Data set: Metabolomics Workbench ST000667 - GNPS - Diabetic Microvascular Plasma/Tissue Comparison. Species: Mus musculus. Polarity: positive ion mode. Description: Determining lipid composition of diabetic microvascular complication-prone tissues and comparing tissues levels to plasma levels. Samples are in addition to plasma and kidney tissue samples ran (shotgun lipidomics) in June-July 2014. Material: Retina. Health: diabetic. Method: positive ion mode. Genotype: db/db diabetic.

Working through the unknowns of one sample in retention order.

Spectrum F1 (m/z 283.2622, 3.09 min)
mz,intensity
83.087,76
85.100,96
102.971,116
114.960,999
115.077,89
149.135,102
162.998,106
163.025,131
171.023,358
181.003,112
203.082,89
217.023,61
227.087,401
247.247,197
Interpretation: Best ion formula, uncertain: C18H35O2+. A better scan would help confirm this. Some main peaks are unassigned, so the spectrum may be mixed.

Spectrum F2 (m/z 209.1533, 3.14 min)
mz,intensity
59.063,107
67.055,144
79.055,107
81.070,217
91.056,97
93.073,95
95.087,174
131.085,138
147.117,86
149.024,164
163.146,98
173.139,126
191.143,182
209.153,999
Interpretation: The ion is C13H21O2+. A better scan would help confirm this.

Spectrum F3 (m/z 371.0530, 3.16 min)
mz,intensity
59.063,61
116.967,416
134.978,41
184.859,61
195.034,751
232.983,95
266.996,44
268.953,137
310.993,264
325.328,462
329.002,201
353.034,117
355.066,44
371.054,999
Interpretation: Likely metal adduct ion. A better scan would help confirm this. Confidence 0.74.

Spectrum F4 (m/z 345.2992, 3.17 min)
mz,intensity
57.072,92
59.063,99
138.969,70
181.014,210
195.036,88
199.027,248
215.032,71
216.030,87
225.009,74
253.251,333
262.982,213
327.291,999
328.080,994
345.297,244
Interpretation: Best ion formula, uncertain: C20H41O4+. A better scan would help confirm this.

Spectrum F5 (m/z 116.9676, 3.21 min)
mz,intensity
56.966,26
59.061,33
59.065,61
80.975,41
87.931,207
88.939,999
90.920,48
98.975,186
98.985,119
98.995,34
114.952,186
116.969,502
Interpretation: Likely inorganic or metal-containing ion. Confidence 0.80.

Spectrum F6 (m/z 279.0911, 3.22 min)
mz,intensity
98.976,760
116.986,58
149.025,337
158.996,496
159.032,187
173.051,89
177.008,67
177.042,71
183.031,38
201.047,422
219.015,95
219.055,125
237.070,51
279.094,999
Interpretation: The ion is C18H16OP+. Some main peaks are unassigned, so the spectrum may be mixed.

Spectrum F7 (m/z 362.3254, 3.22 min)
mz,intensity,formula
57.073,45,
71.087,40,
81.071,24,
85.102,28,
95.086,45,C7H11+
109.102,26,
123.117,23,
235.241,21,
253.253,289,C17H33O+
271.263,64,C17H35O2+ loss of C3H9NO2
327.290,999,C20H39O3+ loss of H2O + NH3
345.301,530,C20H41O4+ loss of NH3
362.328,77,precursor
Interpretation: Probably MG 17:0, C20H40O4, as [M+NH4]+. Confidence 0.83.

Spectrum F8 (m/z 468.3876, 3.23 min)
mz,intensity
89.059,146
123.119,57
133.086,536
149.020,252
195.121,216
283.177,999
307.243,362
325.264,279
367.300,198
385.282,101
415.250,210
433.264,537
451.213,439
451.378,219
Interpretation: Likely formula C24H50O7 ([M+NH4]+, ion C24H54NO7+).

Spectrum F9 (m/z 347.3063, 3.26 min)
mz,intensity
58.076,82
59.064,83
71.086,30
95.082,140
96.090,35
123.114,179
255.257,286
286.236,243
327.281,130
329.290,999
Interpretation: Best ion formula, uncertain: C20H44O2P+. A better scan would help confirm this.

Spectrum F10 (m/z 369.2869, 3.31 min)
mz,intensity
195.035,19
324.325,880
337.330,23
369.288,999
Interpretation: Best ion formula, uncertain: C20H43NaO2P+. Another ion of the same compound would help confirm this.

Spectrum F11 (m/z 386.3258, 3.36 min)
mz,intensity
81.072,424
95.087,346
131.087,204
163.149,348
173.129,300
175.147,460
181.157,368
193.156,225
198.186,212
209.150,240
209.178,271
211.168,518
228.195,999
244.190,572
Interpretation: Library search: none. No confident formula. Low-mass fragments fit 163.149 C12H19+.

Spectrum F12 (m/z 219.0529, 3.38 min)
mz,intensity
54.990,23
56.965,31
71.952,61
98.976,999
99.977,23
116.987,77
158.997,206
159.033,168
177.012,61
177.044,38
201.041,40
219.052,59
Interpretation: Likely metal adduct ion. Confidence 0.60.

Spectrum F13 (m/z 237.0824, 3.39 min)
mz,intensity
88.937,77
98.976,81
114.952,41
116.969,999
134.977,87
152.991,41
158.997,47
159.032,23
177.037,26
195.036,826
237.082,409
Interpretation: Likely calcium adduct ion: CaC8H21O3S+. Confidence 0.93.

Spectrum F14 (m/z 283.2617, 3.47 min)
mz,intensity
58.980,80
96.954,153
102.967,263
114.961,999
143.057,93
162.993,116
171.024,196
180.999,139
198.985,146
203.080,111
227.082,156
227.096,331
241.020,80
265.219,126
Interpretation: Best ion formula, uncertain: C18H35O2+. Some main peaks are unassigned, so the spectrum may be mixed.

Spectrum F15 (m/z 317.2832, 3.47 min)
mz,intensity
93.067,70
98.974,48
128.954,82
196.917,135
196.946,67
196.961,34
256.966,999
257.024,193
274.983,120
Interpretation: Best ion formula, uncertain: C22H37O+. Another ion of the same compound would help confirm this. Some main peaks are unassigned, so the spectrum may be mixed.

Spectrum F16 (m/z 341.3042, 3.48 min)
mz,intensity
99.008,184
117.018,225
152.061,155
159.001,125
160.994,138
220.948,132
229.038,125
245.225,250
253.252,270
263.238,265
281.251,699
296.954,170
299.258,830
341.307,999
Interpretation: The ion is C21H41O3+.

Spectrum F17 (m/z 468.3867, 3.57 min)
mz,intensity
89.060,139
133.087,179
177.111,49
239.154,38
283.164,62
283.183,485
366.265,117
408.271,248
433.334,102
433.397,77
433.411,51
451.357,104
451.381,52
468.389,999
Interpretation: Best ion formula, uncertain: C24H54NO7+. A better scan would help confirm this.

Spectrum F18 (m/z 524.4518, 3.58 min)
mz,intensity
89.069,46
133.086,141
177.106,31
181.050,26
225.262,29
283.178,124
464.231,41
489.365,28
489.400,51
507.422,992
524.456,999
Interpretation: Best ion formula, uncertain: C28H62NO7+. A better scan would help confirm this.

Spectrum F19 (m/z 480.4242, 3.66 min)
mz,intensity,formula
89.061,70,
133.087,78,
177.109,60,
223.062,110,
239.151,104,
281.051,141,
297.085,134,
357.340,44,
419.373,50,C24H51O5+ loss of C2H7NO
420.126,92,
427.361,50,
429.079,65,
463.399,999,C26H55O6+ loss of NH3
480.424,672,precursor
Interpretation: Best ion formula, uncertain: C26H58NO6+. The call may need more than this one scan. Confidence 0.55.
Chance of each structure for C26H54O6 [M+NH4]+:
  2-[2-[2-[2-(2-hexadecoxyethoxy)ethoxy]ethoxy]ethoxy]ethanol, CCCCCCCCCCCCCCCCOCCOCCOCCOCCOCCO 19%
  not listed 81%

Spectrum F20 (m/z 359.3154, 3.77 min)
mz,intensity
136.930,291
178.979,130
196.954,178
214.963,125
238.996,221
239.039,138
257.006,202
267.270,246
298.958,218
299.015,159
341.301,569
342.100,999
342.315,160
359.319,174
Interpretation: The ion is C21H43O4+. A better scan would help confirm this. Some main peaks are unassigned, so the spectrum may be mixed.

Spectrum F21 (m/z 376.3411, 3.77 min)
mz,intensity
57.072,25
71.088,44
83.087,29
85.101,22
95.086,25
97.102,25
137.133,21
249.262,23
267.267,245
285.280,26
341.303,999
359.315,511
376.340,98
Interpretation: The ion is C21H46NO4+. A better scan would help confirm this.

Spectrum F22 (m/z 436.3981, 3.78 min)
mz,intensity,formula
89.061,53,
141.091,54,C8H13O2+
149.029,114,
167.035,44,
177.115,30,
196.048,63,
271.978,37,
289.988,38,
314.989,35,
334.004,62,
391.281,89,
401.221,249,
419.373,999,C24H51O5+ loss of NH3
436.395,212,precursor
Interpretation: Likely formula C24H50O5 ([M+NH4]+, ion C24H54NO5+). A better scan would help confirm this. Confidence 0.89.
Chance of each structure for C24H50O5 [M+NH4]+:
  2-[2-[2-(2-hexadecoxyethoxy)ethoxy]ethoxy]ethanol, CCCCCCCCCCCCCCCCOCCOCCOCCOCCO 37%
  not listed 63%

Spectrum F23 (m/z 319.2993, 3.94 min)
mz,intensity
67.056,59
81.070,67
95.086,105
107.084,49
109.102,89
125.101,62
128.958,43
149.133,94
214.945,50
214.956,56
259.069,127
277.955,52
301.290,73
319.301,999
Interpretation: The ion is C22H39O+.

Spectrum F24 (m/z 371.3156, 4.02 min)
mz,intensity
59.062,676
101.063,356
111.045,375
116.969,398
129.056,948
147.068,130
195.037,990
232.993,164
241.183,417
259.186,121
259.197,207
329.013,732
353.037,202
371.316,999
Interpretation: Best ion formula, uncertain: C22H43O4+. A better scan would help confirm this. Some main peaks are unassigned, so the spectrum may be mixed.

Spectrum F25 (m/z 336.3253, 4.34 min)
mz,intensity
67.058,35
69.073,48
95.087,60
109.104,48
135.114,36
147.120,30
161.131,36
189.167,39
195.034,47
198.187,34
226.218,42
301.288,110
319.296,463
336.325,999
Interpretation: Best ion formula, uncertain: C22H42NO+.

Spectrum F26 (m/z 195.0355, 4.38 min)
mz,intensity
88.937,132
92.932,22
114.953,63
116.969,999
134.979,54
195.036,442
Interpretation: Likely inorganic or metal-containing ion. Confidence 0.80.

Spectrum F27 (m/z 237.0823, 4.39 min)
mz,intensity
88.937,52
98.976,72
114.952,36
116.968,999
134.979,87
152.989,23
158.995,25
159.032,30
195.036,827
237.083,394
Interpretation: Likely calcium adduct ion: CaC8H21O3S+. Confidence 0.93.

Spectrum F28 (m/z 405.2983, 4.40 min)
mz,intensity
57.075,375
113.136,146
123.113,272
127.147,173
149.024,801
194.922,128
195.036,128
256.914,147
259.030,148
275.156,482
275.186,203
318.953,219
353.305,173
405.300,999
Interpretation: Best ion formula, uncertain: C25H41O4+. A better scan would help confirm this.

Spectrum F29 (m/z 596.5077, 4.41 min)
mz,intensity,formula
89.061,20,
89.068,10,
133.087,11,
169.048,19,
177.117,34,
207.103,59,C12H15O3+
327.203,40,C14H31O8+
385.368,97,
477.394,143,
561.444,61,
561.472,100,C32H65O7+ loss of H2O + NH3
579.155,26,
579.483,350,C32H67O8+ loss of NH3
596.509,999,precursor
Interpretation: [M+NH4]+ of C32H66O8; a weak lead is CCCCCCCCCCCCCCCCCCOCCOCCOCCOCCOCCOCCOCCO or something close to it. Confidence 0.52.
Chance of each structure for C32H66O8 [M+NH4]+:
  CCCCCCCCCCCCCCCCCCOCCOCCOCCOCCOCCOCCOCCO 52%
  not listed 48%
